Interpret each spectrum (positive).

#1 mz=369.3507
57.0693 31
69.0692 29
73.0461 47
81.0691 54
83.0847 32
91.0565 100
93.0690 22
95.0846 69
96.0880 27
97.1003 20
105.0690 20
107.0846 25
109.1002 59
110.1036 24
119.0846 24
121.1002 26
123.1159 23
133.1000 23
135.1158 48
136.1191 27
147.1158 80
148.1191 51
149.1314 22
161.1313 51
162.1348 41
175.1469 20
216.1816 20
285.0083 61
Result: Ion formula C27H45+; adduct and structure open. Likely class: Steroids and steroid derivatives. A better scan would help confirm this. (p = 0.98). It comes off at 107 s.
Structure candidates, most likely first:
- Cholestan-3-One, CC(C)CCCC(C)C1CCC2C3CCC4CC(=O)CCC4(C)C3CCC12C as [M+H-H2O]+ 16%
- 5-beta-cholestan-3-beta,6-beta-diol, CC(C)CCCC(C)C1CCC2C3CC(O)C4CC(O)CCC4(C)C3CCC12C as [M+H-2H2O]+ 6%
- 5beta-cholestane-3alpha,7alpha-diol, CC(C)CCCC(C)C1CCC2C3C(O)CC4CC(O)CCC4(C)C3CCC12C as [M+H-2H2O]+ 6%
- 5alpha-Hydroxycholesterol, CC(C)CCCC(C)C1CCC2C3CCC4(O)CC(O)CCC4(C)C3CCC12C as [M+H-2H2O]+ 5%
- CC(C)CCCC(C)C1CCC2C3CCC4CC(O)CC(O)C4(C)C3CCC12C as [M+H-2H2O]+ 5%
- none of these 62%
Fragment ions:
- 57.0693 C4H9+
- 69.0692 C5H9+
- 81.0691 C6H9+
- 83.0847 C6H11+
- 93.0690 C7H9+
- 95.0846 C7H11+
- 97.1003 C7H13+
- 105.0690 C8H9+
- 107.0846 C8H11+
- 109.1002 C8H13+
- 119.0846 C9H11+
- 121.1002 C9H13+
- 123.1159 C9H15+
- 133.1000 C10H13+
- 135.1158 C10H15+
- 147.1158 C11H15+
- 149.1314 C11H17+
- 161.1313 C12H17+
- 175.1469 C13H19+

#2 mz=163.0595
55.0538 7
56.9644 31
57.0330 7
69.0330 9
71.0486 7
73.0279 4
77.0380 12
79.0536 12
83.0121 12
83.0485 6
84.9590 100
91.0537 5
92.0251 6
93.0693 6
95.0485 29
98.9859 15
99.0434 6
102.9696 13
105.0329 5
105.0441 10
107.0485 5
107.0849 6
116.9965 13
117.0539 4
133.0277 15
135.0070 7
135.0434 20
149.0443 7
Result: Tentative composition C6H11O5+. Much of the strong signal is not assigned to this ion. It comes off at 101 s.

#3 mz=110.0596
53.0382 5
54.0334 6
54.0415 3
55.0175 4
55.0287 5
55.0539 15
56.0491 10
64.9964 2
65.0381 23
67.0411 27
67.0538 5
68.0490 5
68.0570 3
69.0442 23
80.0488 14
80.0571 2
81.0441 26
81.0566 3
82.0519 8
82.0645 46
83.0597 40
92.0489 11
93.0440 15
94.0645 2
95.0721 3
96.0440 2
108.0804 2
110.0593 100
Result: Ion C6H8NO+, likely [M+H]+ of C6H7NO; structure open. (p = 0.85). It comes off at 102 s.
Fragment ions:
- 53.0382 C4H5+ loss of C2H3NO
- 54.0334 C3H4N+ loss of C3H4O
- 55.0175 C3H3O+ loss of C3H5N
- 55.0539 C4H7+ loss of C2HNO
- 56.0491 C3H6N+ loss of C3H2O
- 65.0381 C5H5+ loss of CH3NO
- 67.0538 C5H7+ loss of HNCO
- 68.0490 C4H6N+ loss of C2H2O
- 80.0488 C5H6N+ loss of CH2O
- 82.0645 C5H8N+ loss of CO
- 92.0489 C6H6N+ loss of H2O
- 96.0440 C5H6NO+ loss of CH2
- 110.0593 C6H8NO+ precursor

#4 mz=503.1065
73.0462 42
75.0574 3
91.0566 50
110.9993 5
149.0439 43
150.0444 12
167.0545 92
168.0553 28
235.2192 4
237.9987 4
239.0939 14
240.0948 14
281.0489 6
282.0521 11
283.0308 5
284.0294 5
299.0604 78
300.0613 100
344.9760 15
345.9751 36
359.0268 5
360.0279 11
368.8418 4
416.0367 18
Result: Likely siloxane background ion. (p = 0.95). It comes off at 101 s.

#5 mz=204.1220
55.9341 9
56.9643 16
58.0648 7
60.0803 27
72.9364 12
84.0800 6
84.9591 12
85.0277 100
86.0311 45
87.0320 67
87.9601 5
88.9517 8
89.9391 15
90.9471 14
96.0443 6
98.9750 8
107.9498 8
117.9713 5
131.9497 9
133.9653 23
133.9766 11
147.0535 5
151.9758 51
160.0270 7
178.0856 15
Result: Ion formula C9H18NO4+; adduct and structure open. Much of the strong signal is not assigned to this ion. It comes off at 104 s.

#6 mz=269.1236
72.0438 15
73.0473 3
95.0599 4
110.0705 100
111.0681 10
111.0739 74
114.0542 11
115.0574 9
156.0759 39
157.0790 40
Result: Tentatively N-Acetyl-L-carnosine, CC(=O)NCCC(=O)NC(Cc1cnc[nH]1)C(=O)O or a related isomer (C11H16N4O4, [M+H]+). (p = 0.70). It comes off at 104 s.
Structure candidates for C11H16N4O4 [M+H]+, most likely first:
- N-Acetyl-L-carnosine, CC(=O)NCCC(=O)NC(Cc1cnc[nH]1)C(=O)O 49%
- none of these 51%
Fragment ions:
- 72.0438 C3H6NO+
- 95.0599 C5H7N2+
- 110.0705 C5H8N3+
- 114.0542 C5H8NO2+
- 156.0759 C6H10N3O2+

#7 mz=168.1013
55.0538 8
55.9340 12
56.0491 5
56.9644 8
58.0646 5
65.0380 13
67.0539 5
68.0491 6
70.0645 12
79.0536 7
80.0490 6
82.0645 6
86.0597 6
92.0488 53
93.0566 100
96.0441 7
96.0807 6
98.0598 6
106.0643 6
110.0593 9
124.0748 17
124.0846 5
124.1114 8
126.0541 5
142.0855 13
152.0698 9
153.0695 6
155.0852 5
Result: Ion C9H14NO2+, likely [M+H]+ of C9H13NO2; structure open. (p = 0.75). It comes off at 100 s.
Fragment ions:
- 55.0538 C4H7+
- 56.0491 C3H6N+
- 58.0646 C3H8N+
- 65.0380 C5H5+
- 67.0539 C5H7+
- 68.0491 C4H6N+
- 70.0645 C4H8N+ loss of C5H6O2
- 79.0536 C6H7+ loss of C3H7NO2
- 80.0490 C5H6N+ loss of C4H8O2
- 82.0645 C5H8N+ loss of C4H6O2
- 86.0597 C4H8NO+ loss of C5H6O
- 92.0488 C6H6N+ loss of C3H8O2
- 93.0566 C6H7N+•
- 96.0441 C5H6NO+ loss of C4H8O
- 96.0807 C6H10N+ loss of C3H4O2
- 98.0598 C5H8NO+ loss of C4H6O
- 106.0643 C7H8N+ loss of C2H6O2
- 110.0593 C6H8NO+ loss of C3H6O
- 124.0748 C7H10NO+ loss of C2H4O
- 124.1114 C8H14N+ loss of CO2
- 126.0541 C6H8NO2+ loss of C3H6
- 142.0855 C7H12NO2+ loss of C2H2
- 152.0698 C8H10NO2+ loss of CH4

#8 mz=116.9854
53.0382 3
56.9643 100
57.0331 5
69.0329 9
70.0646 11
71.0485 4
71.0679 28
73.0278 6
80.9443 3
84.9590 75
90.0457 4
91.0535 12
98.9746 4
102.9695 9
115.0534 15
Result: Likely inorganic or metal-containing ion. (p = 0.80). It comes off at 101 s.

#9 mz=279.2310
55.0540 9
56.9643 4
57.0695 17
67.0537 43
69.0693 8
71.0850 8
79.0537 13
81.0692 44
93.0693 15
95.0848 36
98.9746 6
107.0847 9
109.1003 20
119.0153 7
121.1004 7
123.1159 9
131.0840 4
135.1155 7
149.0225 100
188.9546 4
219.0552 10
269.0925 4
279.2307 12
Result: Ion formula C18H31O2+; adduct and structure open. Likely class: Fatty Acyls. (p = 1.00). It comes off at 102 s.
Fragment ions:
- 55.0540 C4H7+
- 57.0695 C4H9+
- 67.0537 C5H7+
- 69.0693 C5H9+
- 71.0850 C5H11+
- 79.0537 C6H7+
- 81.0692 C6H9+
- 93.0693 C7H9+
- 95.0848 C7H11+
- 107.0847 C8H11+
- 109.1003 C8H13+
- 121.1004 C9H13+
- 123.1159 C9H15+
- 131.0840 C10H11+
- 135.1155 C10H15+
- 279.2307 C18H31O2+ precursor

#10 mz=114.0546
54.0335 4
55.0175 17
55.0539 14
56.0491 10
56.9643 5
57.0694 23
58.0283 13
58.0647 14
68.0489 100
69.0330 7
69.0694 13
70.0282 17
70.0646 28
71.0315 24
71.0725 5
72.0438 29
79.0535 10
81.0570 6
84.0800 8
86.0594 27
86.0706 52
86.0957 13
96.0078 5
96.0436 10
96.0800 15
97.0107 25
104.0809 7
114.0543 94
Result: Ion C5H8NO2+, likely [M+H]+ of C5H7NO2; structure open. (p = 0.86). It comes off at 100 s.
Fragment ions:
- 54.0335 C3H4N+ loss of C2H4O2
- 55.0175 C3H3O+ loss of C2H5NO
- 55.0539 C4H7+ loss of CHNO2
- 56.0491 C3H6N+ loss of C2H2O2
- 58.0283 C2H4NO+ loss of C3H4O
- 58.0647 C3H8N+ loss of C2O2
- 68.0489 C4H6N+ loss of CH2O2
- 69.0330 C4H5O+ loss of CH3NO
- 70.0282 C3H4NO+ loss of C2H4O
- 70.0646 C4H8N+ loss of CO2
- 72.0438 C3H6NO+ loss of C2H2O
- 86.0594 C4H8NO+ loss of CO
- 96.0436 C5H6NO+ loss of H2O
- 114.0543 C5H8NO2+ precursor

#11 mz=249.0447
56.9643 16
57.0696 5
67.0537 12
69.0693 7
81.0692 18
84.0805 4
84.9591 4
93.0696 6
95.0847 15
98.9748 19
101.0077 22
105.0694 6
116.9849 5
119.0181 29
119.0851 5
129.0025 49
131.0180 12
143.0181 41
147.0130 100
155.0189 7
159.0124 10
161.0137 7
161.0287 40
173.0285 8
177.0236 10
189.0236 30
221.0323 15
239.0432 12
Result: Neutral losses: C2H4O2 to 189.0236. No confident formula. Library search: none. It comes off at 102 s.

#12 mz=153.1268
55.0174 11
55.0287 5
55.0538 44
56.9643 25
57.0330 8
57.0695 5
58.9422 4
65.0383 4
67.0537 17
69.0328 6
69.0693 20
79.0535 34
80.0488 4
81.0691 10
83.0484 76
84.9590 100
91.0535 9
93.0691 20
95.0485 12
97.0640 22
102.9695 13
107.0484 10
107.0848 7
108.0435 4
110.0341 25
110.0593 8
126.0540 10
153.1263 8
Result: Ion C10H17O+, likely [M+H]+ of C10H16O; structure open. (p = 0.72). It comes off at 100 s.
Structure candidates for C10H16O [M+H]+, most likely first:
- 2,4-Decadienal, CCCCCC=CC=CC=O 25%
- dec-1-en-4-yn-3-ol, C=CC(O)C#CCCCCC 5%
- none of these 70%
Fragment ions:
- 55.0174 C3H3O+ loss of C7H14
- 55.0538 C4H7+ loss of C6H10O
- 57.0330 C3H5O+ loss of C7H12
- 57.0695 C4H9+ loss of C6H8O
- 67.0537 C5H7+ loss of C5H10O
- 69.0328 C4H5O+ loss of C6H12
- 69.0693 C5H9+ loss of C5H8O
- 79.0535 C6H7+ loss of C4H10O
- 81.0691 C6H9+ loss of C4H8O
- 83.0484 C5H7O+ loss of C5H10
- 91.0535 C7H7+ loss of C3H10O
- 93.0691 C7H9+ loss of C3H8O
- 95.0485 C6H7O+ loss of C4H10
- 97.0640 C6H9O+ loss of C4H8
- 107.0848 C8H11+ loss of C2H6O
- 153.1263 C10H17O+ precursor

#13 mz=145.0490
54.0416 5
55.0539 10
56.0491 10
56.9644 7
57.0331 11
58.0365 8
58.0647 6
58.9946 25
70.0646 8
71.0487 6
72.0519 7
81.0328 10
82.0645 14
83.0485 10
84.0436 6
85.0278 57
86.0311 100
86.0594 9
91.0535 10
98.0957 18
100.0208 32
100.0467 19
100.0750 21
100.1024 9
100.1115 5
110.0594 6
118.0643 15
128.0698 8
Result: Ion formula C6H9O4+; adduct and structure open. Much of the strong signal is not assigned to this ion. It comes off at 100 s.

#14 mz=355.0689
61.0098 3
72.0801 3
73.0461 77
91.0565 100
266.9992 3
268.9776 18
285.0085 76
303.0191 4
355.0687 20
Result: Likely siloxane background ion. (p = 0.95). It comes off at 99 s.

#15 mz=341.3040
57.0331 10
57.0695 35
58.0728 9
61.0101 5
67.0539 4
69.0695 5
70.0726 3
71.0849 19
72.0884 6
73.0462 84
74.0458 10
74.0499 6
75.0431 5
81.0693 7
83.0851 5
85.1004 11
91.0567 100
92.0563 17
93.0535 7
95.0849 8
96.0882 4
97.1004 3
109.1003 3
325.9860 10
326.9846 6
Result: Ion formula C21H41O3+; adduct and structure open. A better scan would help confirm this. Much of the strong signal is not assigned to this ion. It comes off at 102 s.

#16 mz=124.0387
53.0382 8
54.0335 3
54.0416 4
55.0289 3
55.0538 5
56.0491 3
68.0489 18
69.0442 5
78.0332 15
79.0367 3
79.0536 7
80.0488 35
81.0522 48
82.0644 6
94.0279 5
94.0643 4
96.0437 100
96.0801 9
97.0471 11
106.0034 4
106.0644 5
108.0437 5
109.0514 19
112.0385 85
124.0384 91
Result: Ion C6H6NO2+, likely [M+H]+ of C6H5NO2; structure open. (p = 0.81). It comes off at 103 s.
Fragment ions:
- 53.0382 C4H5+ loss of C2HNO2
- 68.0489 C4H6N+ loss of C2O2
- 78.0332 C5H4N+ loss of CH2O2
- 80.0488 C5H6N+ loss of CO2
- 94.0279 C5H4NO+ loss of CH2O
- 96.0437 C5H6NO+ loss of CO
- 124.0384 C6H6NO2+ precursor

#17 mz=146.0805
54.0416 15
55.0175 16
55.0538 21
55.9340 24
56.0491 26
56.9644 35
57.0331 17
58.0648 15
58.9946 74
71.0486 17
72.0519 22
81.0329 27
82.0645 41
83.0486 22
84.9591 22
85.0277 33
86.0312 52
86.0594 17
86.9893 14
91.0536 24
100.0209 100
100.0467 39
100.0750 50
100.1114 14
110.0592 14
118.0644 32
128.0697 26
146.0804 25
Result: Ion formula C6H12NO3+; adduct and structure open. A better scan would help confirm this. Much of the strong signal is not assigned to this ion. It comes off at 103 s.

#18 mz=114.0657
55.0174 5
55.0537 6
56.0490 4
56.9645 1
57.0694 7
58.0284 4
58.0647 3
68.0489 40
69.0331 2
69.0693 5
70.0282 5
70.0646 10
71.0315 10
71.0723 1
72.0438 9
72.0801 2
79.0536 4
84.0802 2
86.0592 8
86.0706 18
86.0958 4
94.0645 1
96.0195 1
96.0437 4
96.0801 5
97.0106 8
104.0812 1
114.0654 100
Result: Ion C4H8N3O+, likely [M+H]+ of C4H7N3O; structure open. It comes off at 100 s.

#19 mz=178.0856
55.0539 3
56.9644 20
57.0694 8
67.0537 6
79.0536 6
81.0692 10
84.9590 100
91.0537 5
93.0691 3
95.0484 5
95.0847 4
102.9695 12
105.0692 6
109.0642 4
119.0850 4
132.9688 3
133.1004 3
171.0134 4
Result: Ion formula C10H12NO2+; adduct and structure open. A better scan would help confirm this. Much of the strong signal is not assigned to this ion. It comes off at 100 s.

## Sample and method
Sample origin: Homo sapiens
Mass spectrometer: Orbitrap Fusion Lumos
Preparation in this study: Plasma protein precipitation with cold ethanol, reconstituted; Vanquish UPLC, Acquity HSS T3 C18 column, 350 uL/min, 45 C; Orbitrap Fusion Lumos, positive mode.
Extract: cold ethanol protein precipitation
Group: suite 1 material C
Method: C18 HSS T3, positive mode
Material: plasma (NIST RM 8231 suite)
Dataset: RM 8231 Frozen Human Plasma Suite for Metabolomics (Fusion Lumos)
